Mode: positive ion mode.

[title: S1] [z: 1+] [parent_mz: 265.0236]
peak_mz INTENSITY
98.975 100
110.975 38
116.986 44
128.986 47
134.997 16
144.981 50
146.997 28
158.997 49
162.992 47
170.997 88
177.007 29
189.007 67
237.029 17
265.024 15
Reads as calcium adduct ion (CaC7H13O8+). tR 0.3 min.

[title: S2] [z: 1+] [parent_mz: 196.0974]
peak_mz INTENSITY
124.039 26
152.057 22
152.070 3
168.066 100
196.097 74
Ion C10H14NO3+, likely [M]+ of C10H14NO3; structure open. tR 0.3 min.
Annotated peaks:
196.097: C10H14NO3+ (precursor)
168.066: C8H10NO3+
124.039: C6H6NO2+
Ranked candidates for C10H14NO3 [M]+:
CCOC(=O)c1ccc[n+](CCO)c1 (in silico), p=0.17
CCOC(=O)c1cc[n+](CCO)cc1 (in silico), p=0.04
something else, p=0.79

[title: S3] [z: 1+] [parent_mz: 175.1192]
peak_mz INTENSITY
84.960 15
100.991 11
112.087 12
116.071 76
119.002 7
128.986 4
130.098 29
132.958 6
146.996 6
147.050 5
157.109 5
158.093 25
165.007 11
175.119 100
[M+H]+ of C6H14N4O2; a weak lead is Arginine, NC(N)=NCCCC(N)C(=O)O or something close to it. tR 0.4 min.
Annotated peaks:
175.119: C6H15N4O2+ (precursor)
158.093: C6H12N3O2+
157.109: C6H13N4O+
130.098: C5H12N3O+
116.071: C5H10NO2+
112.087: C5H10N3+
Ranked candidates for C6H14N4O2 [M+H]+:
Arginine, NC(N)=NCCCC(N)C(=O)O, p=0.49
something else, p=0.51

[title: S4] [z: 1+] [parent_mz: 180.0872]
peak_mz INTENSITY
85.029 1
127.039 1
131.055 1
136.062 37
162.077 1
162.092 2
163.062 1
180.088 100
Best ion formula, uncertain: C7H10N5O+. tR 0.4 min.
Annotated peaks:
180.088: C7H10N5O+ (precursor)
136.062: C5H6N5+
Ranked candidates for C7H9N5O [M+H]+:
2-(6-aminopurin-9-yl)ethanol, Nc1ncnc2c1ncn2CCO, p=0.29
2-(6-imino-7H-purin-1-yl)ethanol, N=c1c2[nH]cnc2ncn1CCO, p=0.11
something else, p=0.60

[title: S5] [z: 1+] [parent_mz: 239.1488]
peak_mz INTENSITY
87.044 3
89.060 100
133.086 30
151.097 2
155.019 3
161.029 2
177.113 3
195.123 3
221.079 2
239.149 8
Likely pentaethylene glycol, OCCOCCOCCOCCOCCO (C10H22O6, [M+H]+). Likely class: Organooxygen compounds. tR 0.4 min.
Annotated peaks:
239.149: C10H23O6+ (precursor)
133.086: C6H13O3+
89.060: C4H9O2+
Ranked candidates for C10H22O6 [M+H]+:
pentaethylene glycol, OCCOCCOCCOCCOCCO, p=0.88
something else, p=0.12

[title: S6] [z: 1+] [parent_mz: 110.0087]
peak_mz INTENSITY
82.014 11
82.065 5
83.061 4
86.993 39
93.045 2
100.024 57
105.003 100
Reads as magnesium adduct ion (MgC3H4NO2+). tR 0.4 min.

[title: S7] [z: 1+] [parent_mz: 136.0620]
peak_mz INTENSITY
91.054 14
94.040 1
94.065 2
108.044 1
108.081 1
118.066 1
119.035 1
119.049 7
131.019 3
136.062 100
Ion formula C5H6N5+; adduct and structure open. tR 0.4 min.

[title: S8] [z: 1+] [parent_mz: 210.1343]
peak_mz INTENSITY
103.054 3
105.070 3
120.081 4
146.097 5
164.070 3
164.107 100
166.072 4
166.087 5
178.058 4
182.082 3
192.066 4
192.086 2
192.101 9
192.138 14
Best ion formula, uncertain: C8H20NO5+. This ion alone may not settle the call. Much of the strong signal is not assigned to this ion. tR 0.4 min.

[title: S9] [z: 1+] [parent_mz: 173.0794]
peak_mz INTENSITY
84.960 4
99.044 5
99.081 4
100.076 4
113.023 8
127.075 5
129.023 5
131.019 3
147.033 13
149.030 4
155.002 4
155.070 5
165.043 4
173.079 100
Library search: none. No formula scored well. Small ions: 155.070 C8H11O3+, 127.075 C7H11O2+, 113.023 C5H5O3+, 100.076 C5H10NO+, 99.081 C6H11O+, 99.044 C5H7O2+. tR 0.5 min.

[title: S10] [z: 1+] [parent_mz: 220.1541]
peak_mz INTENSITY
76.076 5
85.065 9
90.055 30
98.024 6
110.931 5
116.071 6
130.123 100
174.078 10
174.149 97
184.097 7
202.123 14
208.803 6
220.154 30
Ion C10H22NO4+, likely [M+H]+ of C10H21NO4; structure open. Likely class: Carboxylic acids and derivatives. tR 0.5 min.
Annotated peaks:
220.154: C10H22NO4+ (precursor)
174.149: C9H20NO2+
130.123: C7H16NO+
116.071: C5H10NO2+
98.024: C4H4NO2+
90.055: C3H8NO2+
85.065: C5H9O+
76.076: C3H10NO+
Ranked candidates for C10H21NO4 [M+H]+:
CC(C)CC(C(=O)O)N(CCO)CCO (in silico), p=0.13
CCC(C)C(C(=O)O)N(CCO)CCO (in silico), p=0.04
something else, p=0.83

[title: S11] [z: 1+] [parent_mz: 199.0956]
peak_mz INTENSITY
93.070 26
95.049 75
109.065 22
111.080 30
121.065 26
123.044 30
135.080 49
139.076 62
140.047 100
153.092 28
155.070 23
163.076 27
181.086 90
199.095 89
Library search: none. No formula scored well. Losses from the precursor: H2O to 181.086, 2 H2O to 163.076, C2H4O2 to 139.076, CH2O2 + H2O to 135.080. Small ions: 155.070 C8H11O3+, 153.092 C9H13O2+, 139.076 C8H11O2+, 135.080 C9H11O+, 123.044 C7H7O2+, 121.065 C8H9O+, 111.080 C7H11O+, 109.065 C7H9O+, 95.049 C6H7O+, 93.070 C7H9+. tR 0.6 min.

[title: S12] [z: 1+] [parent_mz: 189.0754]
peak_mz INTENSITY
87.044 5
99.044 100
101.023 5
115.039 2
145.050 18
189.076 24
Best ion formula, uncertain: C8H13O5+. tR 0.6 min.
Annotated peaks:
189.076: C8H13O5+ (precursor)
145.050: C6H9O4+
101.023: C4H5O3+
99.044: C5H7O2+
87.044: C4H7O2+
Ranked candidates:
1,4,7-trioxacycloundecane-8,11-dione, O=C1CCC(=O)OCCOCCO1 as [M+H]+, p=0.30
bis(2-hydroxyethyl) butanedioate, O=C(CCC(=O)OCCO)OCCO as [M+H-H2O]+, p=0.09
something else, p=0.61

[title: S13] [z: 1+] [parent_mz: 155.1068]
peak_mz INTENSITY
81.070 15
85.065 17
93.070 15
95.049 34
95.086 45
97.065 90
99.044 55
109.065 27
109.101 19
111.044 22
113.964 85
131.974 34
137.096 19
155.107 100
Ion C9H15O2+, likely [M+H]+ of C9H14O2; structure open. tR 0.7 min.
Annotated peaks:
155.107: C9H15O2+ (precursor)
137.096: C9H13O+
111.044: C6H7O2+
109.101: C8H13+
109.065: C7H9O+
99.044: C5H7O2+
97.065: C6H9O+
95.086: C7H11+
95.049: C6H7O+
93.070: C7H9+
85.065: C5H9O+
81.070: C6H9+

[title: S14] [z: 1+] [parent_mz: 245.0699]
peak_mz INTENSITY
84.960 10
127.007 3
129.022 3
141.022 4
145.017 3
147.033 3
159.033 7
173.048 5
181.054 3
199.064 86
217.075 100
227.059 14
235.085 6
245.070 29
Likely metal adduct ion. tR 0.8 min.

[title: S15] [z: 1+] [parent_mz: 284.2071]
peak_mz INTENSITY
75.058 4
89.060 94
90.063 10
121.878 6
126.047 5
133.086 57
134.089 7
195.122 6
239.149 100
[M+NH4]+ of C12H26O6; best candidate, uncertain: 3,6,9,12,15-Pentaoxaheptadecan-1-ol, CCOCCOCCOCCOCCOCCO. Likely class: Organooxygen compounds. tR 1.0 min.
Annotated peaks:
239.149: C10H23O6+
195.122: C8H19O5+
133.086: C6H13O3+
89.060: C4H9O2+
Ranked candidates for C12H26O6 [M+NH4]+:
3,6,9,12,15-Pentaoxaheptadecan-1-ol, CCOCCOCCOCCOCCOCCO, p=0.54
something else, p=0.46

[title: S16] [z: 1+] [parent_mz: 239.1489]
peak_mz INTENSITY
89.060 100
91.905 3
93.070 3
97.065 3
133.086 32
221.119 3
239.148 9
Likely pentaethylene glycol, OCCOCCOCCOCCOCCO (C10H22O6, [M+H]+). Likely class: Organooxygen compounds. tR 1.1 min.
Annotated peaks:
239.148: C10H23O6+ (precursor)
133.086: C6H13O3+
89.060: C4H9O2+
Ranked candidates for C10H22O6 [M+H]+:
pentaethylene glycol, OCCOCCOCCOCCOCCO, p=0.88
something else, p=0.12

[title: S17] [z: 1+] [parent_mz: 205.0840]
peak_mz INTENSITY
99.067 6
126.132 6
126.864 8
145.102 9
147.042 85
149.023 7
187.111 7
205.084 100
Ion formula C10H14NaO3+; adduct and structure open. This scan alone may not settle the call. tR 1.3 min.
Annotated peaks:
205.084: C10H14NaO3+ (precursor)
147.042: C7H8NaO2+

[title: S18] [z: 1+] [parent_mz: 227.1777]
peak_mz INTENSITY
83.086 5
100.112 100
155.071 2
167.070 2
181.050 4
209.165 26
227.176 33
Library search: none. No formula scored well. Small ions: 83.086 C6H11+. tR 1.3 min.

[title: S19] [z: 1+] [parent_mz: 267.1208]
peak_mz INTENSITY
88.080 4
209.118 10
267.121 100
Ion C12H20NaO5+, likely [M+Na]+ of C12H20O5; structure open. This ion alone may not settle the call. tR 1.4 min.
Annotated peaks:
267.121: C12H20NaO5+ (precursor)
209.118: C12H17O3+

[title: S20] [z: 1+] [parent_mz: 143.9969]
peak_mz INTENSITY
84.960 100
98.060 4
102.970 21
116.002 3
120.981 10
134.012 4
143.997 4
Reads as calcium adduct ion (CaC4H5N2Na+). tR 1.5 min.

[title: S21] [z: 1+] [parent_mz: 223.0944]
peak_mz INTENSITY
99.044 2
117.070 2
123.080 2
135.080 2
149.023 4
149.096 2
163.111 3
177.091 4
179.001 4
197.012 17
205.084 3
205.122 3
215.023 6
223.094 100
Ion C10H16NaO4+, likely [M+Na]+ of C10H16O4; structure open. tR 1.6 min.

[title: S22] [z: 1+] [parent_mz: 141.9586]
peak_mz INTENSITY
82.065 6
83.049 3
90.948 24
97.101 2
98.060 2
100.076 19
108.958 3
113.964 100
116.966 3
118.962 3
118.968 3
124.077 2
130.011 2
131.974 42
Likely inorganic or metal-containing ion. tR 1.7 min.

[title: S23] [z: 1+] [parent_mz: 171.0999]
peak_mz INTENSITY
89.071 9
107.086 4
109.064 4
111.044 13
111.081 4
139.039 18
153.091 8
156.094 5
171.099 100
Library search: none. No formula scored well. Small ions: 111.044 C6H7O2+, 107.086 C8H11+. tR 1.9 min.

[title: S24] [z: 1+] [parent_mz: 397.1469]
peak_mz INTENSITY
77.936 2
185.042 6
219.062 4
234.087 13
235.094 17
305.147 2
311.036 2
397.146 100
[M+Na]+ of C17H26O9; a weak lead is Dihydrosyringin, COc1cc(CCCO)cc(OC)c1OC1OC(CO)C(O)C(O)C1O or something close to it. Likely class: Organooxygen compounds. tR 1.9 min.
Annotated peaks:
397.146: C17H26NaO9+ (precursor)
235.094: C11H16NaO4+
234.087: C11H15NaO4+•
219.062: C10H12NaO4+
185.042: C6H10NaO5+
Ranked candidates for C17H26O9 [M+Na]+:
Dihydrosyringin, COc1cc(CCCO)cc(OC)c1OC1OC(CO)C(O)C(O)C1O, p=0.53
something else, p=0.47

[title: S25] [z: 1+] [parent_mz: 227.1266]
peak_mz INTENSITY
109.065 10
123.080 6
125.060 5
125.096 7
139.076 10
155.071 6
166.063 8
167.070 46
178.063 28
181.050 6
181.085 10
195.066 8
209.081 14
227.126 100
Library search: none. No formula scored well. Losses from the precursor: C2H6O to 181.085. Small ions: 155.071 C8H11O3+, 139.076 C8H11O2+, 125.096 C8H13O+, 125.060 C7H9O2+, 123.080 C8H11O+, 109.065 C7H9O+. tR 1.9 min.

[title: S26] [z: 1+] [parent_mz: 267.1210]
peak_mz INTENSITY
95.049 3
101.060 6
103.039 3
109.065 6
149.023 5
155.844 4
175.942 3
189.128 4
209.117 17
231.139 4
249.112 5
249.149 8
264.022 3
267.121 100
Best ion formula, uncertain: C12H20NaO5+. This scan alone may not settle the call. tR 2.0 min.

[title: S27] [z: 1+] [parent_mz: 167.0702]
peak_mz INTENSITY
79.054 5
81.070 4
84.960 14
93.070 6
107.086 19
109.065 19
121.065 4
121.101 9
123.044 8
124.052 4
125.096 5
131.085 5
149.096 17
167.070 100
Ion C9H11O3+, likely [M+H]+ of C9H10O3; structure open. tR 2.0 min.
Annotated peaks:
167.070: C9H11O3+ (precursor)
124.052: C7H8O2+•
123.044: C7H7O2+
121.065: C8H9O+
109.065: C7H9O+
93.070: C7H9+
81.070: C6H9+
79.054: C6H7+

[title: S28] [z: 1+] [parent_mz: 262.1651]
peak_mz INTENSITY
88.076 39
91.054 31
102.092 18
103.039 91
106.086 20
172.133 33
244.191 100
Ion formula C12H24NO5+; adduct and structure open. This scan alone may not settle the call. tR 2.0 min.
Annotated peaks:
172.133: C9H18NO2+
106.086: C4H12NO2+
103.039: C4H7O3+
102.092: C5H12NO+
91.054: C7H7+
88.076: C4H10NO+

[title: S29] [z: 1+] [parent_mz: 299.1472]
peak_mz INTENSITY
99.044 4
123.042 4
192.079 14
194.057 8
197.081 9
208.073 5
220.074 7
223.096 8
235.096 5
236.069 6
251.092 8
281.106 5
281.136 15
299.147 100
Ion formula C13H24NaO6+; adduct and structure open. This scan alone may not settle the call. tR 2.1 min.

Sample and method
Organism listed for the study: Homo sapiens
Mass spectrometer: Q Exactive
Preparation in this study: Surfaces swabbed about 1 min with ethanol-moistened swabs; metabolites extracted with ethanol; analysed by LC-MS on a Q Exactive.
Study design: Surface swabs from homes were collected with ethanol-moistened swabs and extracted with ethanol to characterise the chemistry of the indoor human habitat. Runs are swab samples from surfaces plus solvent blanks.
Run details: extract: ethanol; setting: house; material: surface swab
Dataset: Homechem LCMS data
